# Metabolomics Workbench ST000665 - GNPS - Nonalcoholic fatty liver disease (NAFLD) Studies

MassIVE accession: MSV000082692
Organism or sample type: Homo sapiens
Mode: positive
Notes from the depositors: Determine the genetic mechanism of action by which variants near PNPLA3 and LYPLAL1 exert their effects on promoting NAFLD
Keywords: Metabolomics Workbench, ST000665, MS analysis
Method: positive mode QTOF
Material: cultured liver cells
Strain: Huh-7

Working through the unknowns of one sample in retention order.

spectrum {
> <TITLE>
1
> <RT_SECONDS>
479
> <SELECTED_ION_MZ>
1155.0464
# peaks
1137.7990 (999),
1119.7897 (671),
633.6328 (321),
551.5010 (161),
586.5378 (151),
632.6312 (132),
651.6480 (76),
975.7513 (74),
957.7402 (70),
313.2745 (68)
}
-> Ion formula C70H140NO10+; adduct and structure open. This ion alone may not settle the call. Much of the strong signal is not assigned to this ion.

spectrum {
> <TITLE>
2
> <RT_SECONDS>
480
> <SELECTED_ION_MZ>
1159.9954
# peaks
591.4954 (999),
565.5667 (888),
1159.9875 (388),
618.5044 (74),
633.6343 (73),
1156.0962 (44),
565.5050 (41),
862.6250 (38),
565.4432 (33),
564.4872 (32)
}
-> Ion formula C70H136NaO10+; adduct and structure open. This ion alone may not settle the call.

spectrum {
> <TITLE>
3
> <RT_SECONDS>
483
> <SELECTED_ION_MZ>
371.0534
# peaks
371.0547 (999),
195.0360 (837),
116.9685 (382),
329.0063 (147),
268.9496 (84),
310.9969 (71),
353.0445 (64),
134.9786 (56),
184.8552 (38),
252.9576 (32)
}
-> Likely metal adduct ion. Confidence 0.78.

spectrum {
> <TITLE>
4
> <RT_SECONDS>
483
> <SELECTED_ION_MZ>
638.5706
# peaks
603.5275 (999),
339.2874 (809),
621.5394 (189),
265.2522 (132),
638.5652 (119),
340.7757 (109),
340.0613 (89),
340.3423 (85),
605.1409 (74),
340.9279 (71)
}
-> Ion formula C39H76NO5+; adduct and structure open. A better scan would help confirm this.

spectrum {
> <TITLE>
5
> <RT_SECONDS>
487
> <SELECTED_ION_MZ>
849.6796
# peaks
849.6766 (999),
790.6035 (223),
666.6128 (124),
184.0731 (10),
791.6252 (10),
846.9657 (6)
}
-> Ion formula C48H95N2NaO6P+; adduct and structure open.

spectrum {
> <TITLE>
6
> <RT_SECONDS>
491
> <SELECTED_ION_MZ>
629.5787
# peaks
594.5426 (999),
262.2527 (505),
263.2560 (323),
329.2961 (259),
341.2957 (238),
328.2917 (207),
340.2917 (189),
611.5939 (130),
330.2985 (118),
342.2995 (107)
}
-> Ion formula probably C37H77N2O5+. Confidence 0.57.
Peak assignments: 594.5426 C37H72NO4+ loss of H2O + NH3; 341.2957 C23H37N2+; 329.2961 C22H37N2+; 262.2527 C18H32N+

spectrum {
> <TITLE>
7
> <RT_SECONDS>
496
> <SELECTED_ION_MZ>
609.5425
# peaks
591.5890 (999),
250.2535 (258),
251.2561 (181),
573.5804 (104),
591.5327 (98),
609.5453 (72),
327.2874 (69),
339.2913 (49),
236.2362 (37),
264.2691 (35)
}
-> Ion formula probably C38H73O5+. Much of the strong signal is not assigned to this ion.

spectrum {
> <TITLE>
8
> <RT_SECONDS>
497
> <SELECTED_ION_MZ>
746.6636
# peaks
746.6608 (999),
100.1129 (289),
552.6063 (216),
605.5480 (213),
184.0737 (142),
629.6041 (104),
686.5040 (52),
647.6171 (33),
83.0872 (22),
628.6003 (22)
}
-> Tentative formulas, best first: C47H88NO5+ 0.60. Assuming C47H88NO5+: main product ions: 647.6171 C46H79O+, 605.5480 C39H73O4+, 552.6063 C37H78NO+. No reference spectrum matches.

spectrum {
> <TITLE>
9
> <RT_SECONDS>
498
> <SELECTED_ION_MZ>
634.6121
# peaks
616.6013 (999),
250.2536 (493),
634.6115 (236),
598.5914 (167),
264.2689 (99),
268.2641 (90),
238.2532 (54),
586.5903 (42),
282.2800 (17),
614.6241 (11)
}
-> Ion C41H80NO3+, likely [M+H]+ of C41H79NO3; structure open. Class: Sphingolipids. Confidence 0.99.
Peak assignments: 634.6115 precursor; 616.6013 C41H78NO2+ loss of H2O; 598.5914 C41H76NO+ loss of 2 H2O; 586.5903 C40H76NO+ loss of CH4O2; 268.2641 C17H34NO+; 264.2689 C18H34N+; 250.2536 C17H32N+; 238.2532 C16H32N+

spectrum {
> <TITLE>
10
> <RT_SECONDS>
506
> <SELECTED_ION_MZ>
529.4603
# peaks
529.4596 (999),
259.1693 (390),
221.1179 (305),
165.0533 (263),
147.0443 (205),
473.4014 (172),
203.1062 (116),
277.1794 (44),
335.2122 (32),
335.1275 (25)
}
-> Tentatively CCCCCCCCCCCCCCCCCCOC(=O)C=Cc1cc(C(C)(C)C)c(O)c(C(C)(C)C)c1 or a related isomer (C35H60O3, [M+H]+). Confidence 0.67.
Chance of each structure for C35H60O3 [M+H]+: CCCCCCCCCCCCCCCCCCOC(=O)C=Cc1cc(C(C)(C)C)c(O)c(C(C)(C)C)c1, p=67%; other, p=33%
Peak assignments: 529.4596 precursor; 473.4014 C31H53O3+ loss of C4H8; 277.1794 C17H25O3+; 259.1693 C17H23O2+; 221.1179 C13H17O3+; 203.1062 C13H15O2+; 147.0443 C9H7O2+

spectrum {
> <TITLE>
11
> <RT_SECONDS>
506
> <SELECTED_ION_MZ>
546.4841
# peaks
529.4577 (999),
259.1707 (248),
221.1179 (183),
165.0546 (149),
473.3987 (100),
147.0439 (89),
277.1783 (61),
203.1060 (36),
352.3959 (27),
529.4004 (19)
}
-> Ion formula C35H64NO3+; adduct and structure open.

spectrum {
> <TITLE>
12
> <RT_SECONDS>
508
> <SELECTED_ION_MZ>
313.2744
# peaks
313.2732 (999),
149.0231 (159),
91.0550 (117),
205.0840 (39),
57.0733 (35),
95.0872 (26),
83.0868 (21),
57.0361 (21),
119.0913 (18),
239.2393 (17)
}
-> Ion formula probably C19H37O3+. The call may need more than this one scan.

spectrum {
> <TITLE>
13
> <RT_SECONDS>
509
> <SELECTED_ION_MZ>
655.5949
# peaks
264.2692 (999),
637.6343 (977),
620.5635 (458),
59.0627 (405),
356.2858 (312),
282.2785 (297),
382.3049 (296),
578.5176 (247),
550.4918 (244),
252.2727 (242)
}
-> Ion formula probably C39H79N2O5+.

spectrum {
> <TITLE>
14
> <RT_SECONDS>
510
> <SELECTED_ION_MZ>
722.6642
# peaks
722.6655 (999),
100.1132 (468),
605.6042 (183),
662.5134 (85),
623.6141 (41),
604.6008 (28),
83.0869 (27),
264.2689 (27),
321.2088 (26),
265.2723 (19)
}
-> Tentative formulas, best first: C45H88NO5+ 0.79. Assuming C45H88NO5+: fragment formulas: 623.6141 C44H79O+, 605.6042 C44H77+, 604.6008 C40H78NO2+, 264.2689 C18H34N+. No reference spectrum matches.

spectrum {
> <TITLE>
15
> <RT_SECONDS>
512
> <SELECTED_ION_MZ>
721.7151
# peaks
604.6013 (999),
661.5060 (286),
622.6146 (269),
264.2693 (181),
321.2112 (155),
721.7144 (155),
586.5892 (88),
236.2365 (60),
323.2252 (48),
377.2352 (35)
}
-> Tentative formulas, best first: C46H93N2O3+ 0.22. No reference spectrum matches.
